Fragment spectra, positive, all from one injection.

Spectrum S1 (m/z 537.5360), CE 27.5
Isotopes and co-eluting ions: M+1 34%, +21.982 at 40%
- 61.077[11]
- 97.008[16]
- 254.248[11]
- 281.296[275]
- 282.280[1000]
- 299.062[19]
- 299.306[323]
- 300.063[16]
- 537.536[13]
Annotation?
Likely N-[2-(hexadecanoylamino)ethyl]hexadecanamide, CCCCCCCCCCCCCCCC(=O)NCCNC(=O)CCCCCCCCCCCCCCC or a close isomer (C34H68N2O2, [M+H]+). Retention 12.6 min.
Peaks:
- 281.296 C18H37N2+
- 282.280 C18H36NO+
- 299.306 C18H39N2O+
- 537.536 precursor
Candidates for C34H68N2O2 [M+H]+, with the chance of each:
- N-[2-(hexadecanoylamino)ethyl]hexadecanamide, CCCCCCCCCCCCCCCC(=O)NCCNC(=O)CCCCCCCCCCCCCCC, p=73%
- 2-hexyl-N-[2-(2-hexyldecanoylamino)ethyl]decanamide, CCCCCCCCC(CCCCCC)C(=O)NCCNC(=O)C(CCCCCC)CCCCCCCC, p=4%
- none of these, p=23%

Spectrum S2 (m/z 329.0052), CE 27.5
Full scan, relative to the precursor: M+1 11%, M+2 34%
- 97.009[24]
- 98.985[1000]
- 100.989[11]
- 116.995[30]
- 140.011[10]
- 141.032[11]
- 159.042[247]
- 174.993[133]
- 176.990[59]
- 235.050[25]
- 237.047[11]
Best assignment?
Best ion formula, uncertain: C9H19Cl3O4P+. The selected precursor is its M+2 isotope peak. Retention 12.7 min.

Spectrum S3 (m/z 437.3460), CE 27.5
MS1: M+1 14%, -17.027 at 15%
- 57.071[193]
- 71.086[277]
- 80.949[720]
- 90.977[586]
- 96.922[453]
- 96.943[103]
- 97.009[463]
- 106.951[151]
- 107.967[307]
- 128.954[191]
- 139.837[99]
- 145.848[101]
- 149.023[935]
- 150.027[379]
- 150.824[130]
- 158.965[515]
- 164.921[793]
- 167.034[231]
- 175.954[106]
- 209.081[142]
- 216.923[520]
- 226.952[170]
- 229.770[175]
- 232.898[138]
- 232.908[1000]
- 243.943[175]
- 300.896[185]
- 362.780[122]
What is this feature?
Composition C26H46NO4+; not identified further. The selected precursor is its M+1 isotope peak. Retention 12.6 min.

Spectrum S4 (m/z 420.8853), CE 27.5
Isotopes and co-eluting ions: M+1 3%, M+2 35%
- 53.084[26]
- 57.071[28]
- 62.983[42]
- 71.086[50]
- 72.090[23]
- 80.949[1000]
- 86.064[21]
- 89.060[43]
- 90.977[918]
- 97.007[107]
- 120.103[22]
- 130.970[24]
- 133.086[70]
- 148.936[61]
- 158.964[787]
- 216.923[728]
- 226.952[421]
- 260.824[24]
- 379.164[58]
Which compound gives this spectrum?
Reads as inorganic or metal-containing ion. Retention 12.6 min.

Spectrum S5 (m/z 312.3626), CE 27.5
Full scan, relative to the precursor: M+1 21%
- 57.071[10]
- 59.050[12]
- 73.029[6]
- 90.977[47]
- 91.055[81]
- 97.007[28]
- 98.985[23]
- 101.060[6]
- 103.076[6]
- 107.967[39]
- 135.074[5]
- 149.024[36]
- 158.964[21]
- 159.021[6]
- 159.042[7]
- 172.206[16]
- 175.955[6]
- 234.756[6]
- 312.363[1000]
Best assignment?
Best ion formula, uncertain: C21H46N+. The call may need more than this one scan. Retention 12.6 min.

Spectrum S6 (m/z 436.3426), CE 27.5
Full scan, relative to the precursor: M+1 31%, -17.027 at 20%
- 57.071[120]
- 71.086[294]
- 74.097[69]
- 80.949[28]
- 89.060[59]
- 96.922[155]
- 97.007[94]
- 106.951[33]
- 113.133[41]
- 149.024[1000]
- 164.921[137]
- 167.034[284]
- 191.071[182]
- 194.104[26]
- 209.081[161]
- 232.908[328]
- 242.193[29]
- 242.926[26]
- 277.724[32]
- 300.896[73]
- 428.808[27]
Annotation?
[M+NH4]+ of C26H42O4; a weak lead is Diisononyl phthalate, CC(C)CCCCCCOC(=O)c1ccccc1C(=O)OCCCCCCC(C)C or something close to it. Class: Benzene and substituted derivatives. Retention 12.7 min.
Peaks:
- 57.071 C4H9+
- 71.086 C5H11+
- 113.133 C8H17+
- 149.024 C8H5O3+
- 167.034 C8H7O4+
- 191.071 C11H11O3+
- 209.081 C11H13O4+
Candidates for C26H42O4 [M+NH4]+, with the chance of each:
- Diisononyl phthalate, CC(C)CCCCCCOC(=O)c1ccccc1C(=O)OCCCCCCC(C)C, p=27%
- 3-O-pentadecyl 1-O-propyl benzene-1,3-dicarboxylate, CCCCCCCCCCCCCCCOC(=O)c1cccc(C(=O)OCCC)c1, p=3%
- Dinonyl phthalate, CCCCCCCCCOC(=O)c1ccccc1C(=O)OCCCCCCCCC, p=3%
- Octyl decyl phthalate, CCCCCCCCCCOC(=O)c1ccccc1C(=O)OCCCCCCCC, p=3%
- none of these, p=64%

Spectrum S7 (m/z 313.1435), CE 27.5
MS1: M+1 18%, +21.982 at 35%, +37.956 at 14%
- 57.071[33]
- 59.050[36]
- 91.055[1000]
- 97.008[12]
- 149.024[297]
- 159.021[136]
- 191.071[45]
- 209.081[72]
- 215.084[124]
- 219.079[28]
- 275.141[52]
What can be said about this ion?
Likely Benzyl butyl phthalate, CCCCOC(=O)c1ccccc1C(=O)OCc1ccccc1 or a close isomer (C19H20O4, [M+H]+). Class: Benzene and substituted derivatives. Retention 12.6 min.
Peaks:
- 91.055 C7H7+
- 149.024 C8H5O3+
- 191.071 C11H11O3+
- 209.081 C11H13O4+
Candidates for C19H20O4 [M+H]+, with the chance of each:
- Benzyl butyl phthalate, CCCCOC(=O)c1ccccc1C(=O)OCc1ccccc1, p=83%
- none of these, p=17%

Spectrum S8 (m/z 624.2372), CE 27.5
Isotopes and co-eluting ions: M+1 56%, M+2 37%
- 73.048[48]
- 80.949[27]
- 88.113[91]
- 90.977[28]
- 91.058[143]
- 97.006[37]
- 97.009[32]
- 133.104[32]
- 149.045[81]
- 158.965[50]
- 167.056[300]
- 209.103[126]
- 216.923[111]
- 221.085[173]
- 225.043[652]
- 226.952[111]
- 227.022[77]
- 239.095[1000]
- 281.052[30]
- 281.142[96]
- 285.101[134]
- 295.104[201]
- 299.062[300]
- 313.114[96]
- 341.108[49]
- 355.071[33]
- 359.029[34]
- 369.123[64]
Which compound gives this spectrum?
Reads as siloxane background ion. Retention 12.7 min.

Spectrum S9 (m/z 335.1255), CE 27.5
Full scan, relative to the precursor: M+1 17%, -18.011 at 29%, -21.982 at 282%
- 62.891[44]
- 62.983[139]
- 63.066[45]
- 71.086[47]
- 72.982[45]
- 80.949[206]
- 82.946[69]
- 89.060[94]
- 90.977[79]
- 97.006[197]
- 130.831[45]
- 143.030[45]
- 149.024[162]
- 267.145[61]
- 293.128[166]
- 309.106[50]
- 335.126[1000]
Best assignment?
Composition C19H20NaO4+; not identified further. This ion alone may not settle the call. Retention 12.6 min.

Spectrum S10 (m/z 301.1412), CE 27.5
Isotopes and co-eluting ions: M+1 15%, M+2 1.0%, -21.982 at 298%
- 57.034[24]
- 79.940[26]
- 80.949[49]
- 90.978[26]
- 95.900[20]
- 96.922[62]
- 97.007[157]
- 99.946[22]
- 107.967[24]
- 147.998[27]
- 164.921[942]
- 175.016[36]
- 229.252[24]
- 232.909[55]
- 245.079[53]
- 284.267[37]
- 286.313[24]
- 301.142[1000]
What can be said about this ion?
Composition C16H22NaO4+; not identified further. This ion alone may not settle the call. Retention 12.6 min.

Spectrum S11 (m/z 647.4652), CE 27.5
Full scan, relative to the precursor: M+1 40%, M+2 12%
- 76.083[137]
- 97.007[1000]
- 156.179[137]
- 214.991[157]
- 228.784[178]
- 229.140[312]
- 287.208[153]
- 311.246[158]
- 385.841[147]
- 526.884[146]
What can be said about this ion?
Best ion formula, uncertain: C37H68KO6+. This ion alone may not settle the call. Some main peaks are unassigned, so the spectrum may be mixed. Retention 12.6 min.

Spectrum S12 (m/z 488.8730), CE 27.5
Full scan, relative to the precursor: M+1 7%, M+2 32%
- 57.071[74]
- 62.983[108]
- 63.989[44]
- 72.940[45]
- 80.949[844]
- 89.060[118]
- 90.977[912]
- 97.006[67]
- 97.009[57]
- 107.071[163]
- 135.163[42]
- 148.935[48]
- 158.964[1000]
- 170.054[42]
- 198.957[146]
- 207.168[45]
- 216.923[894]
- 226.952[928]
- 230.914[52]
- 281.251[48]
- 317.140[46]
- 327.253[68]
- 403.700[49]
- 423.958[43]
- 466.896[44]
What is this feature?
Reads as inorganic or metal-containing ion. Retention 12.6 min.

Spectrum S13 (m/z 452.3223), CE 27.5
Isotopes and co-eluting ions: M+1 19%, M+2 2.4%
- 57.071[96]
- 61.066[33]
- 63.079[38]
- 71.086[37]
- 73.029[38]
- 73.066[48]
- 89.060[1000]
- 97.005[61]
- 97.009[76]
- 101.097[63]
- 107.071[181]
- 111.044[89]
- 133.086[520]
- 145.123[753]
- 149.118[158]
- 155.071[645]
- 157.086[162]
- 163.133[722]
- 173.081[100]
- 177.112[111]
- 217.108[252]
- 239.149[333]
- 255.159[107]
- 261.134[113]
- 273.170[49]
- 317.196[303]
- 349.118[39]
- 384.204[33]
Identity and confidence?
[M+NH4]+ of C22H42O8, probably Bis[2-(2-butoxyethoxy)ethyl] hexandioate, CCCCOCCOCCOC(=O)CCCCC(=O)OCCOCCOCCCC. Retention 12.6 min.
Peaks:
- 57.071 C4H9+ (piece *CCCC)
- 73.066 C4H9O+ (piece *OCCCC)
- 89.060 C4H9O2+
- 101.097 C6H13O+ (piece *CCOCCCC)
- 107.071 C4H11O3+
- 111.044 C6H7O2+
- 133.086 C6H13O3+
- 145.123 C8H17O2+ (piece *CCOCCOCCCC)
- 149.118 C7H17O3+
- 155.071 C8H11O3+
- 157.086 C8H13O3+
- 163.133 C8H19O3+ (piece *OCCOCCOCCCC)
- 173.081 C8H13O4+
- 177.112 C8H17O4+
- 217.108 C10H17O5+
- 239.149 C10H23O6+
Candidates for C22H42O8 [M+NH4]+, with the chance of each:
- Bis[2-(2-butoxyethoxy)ethyl] hexandioate, CCCCOCCOCCOC(=O)CCCCC(=O)OCCOCCOCCCC, p=72%
- none of these, p=28%

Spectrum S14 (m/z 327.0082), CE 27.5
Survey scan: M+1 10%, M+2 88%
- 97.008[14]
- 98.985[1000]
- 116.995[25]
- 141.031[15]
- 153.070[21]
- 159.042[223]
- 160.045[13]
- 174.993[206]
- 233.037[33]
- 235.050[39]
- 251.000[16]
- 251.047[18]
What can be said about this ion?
Best ion formula, uncertain: C9H19Cl3O4P+. Retention 12.7 min.

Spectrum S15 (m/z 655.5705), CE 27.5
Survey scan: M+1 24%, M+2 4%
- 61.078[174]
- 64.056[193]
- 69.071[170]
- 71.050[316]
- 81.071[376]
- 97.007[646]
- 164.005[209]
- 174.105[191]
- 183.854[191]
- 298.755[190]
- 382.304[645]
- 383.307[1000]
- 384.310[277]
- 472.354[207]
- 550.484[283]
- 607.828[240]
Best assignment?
Best ion formula, uncertain: C39H76NO6+. The selected precursor is its M+1 isotope peak. Retention 12.6 min.

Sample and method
Organism or sample type: Homo sapiens
Mass spectrometer: Thermo Q Exactive Orbitrap
Time: day 19
Extract: hexane phase
Material: Adipocyte spheroids
Treatment: adipogenic differentiation cocktail
Method: hexane phase; reversed phase C18; positive mode
Strain: TERT-hWA
Dataset: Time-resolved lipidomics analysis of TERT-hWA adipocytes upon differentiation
